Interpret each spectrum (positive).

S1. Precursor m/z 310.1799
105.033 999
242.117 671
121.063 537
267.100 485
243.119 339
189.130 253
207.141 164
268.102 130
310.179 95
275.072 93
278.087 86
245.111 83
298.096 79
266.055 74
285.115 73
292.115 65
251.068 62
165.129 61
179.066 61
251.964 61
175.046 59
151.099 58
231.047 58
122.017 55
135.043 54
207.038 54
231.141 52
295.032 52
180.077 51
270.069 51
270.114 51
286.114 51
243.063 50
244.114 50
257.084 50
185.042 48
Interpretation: Composition C20H24NO2+; not identified further. A better scan would help confirm this. Elutes at 393 s.

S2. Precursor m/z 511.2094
267.100 999 C15H16NaO3+
285.109 182 C15H18NaO4+
268.103 177
265.084 175 C15H14NaO3+
269.210 88
281.079 70 C15H14NaO4+
251.068 42 C14H12NaO3+
509.249 29
266.085 25
291.105 24
269.105 23
299.086 23
286.110 22
395.655 21
395.153 20
Interpretation: Ion formula probably C30H32NaO6+. Elutes at 396 s.

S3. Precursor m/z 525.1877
281.079 999 C15H14NaO4+
267.099 436 C15H16NaO3+
299.090 224 C15H16NaO5+
282.080 185
523.174 148
285.109 133 C15H18NaO4+
268.106 95
269.211 77
265.083 45 C15H14NaO3+
225.054 38
287.117 32
300.092 27
522.307 27
395.152 27
245.118 24
279.153 24
283.085 23
401.133 22
Interpretation: C30H30NaO7+; most likely C30H30O7 as [M+Na]+. No structure assigned. Elutes at 394 s.

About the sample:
Sample origin: Citrus sinensis
Instrument: maXis 4G
Preparation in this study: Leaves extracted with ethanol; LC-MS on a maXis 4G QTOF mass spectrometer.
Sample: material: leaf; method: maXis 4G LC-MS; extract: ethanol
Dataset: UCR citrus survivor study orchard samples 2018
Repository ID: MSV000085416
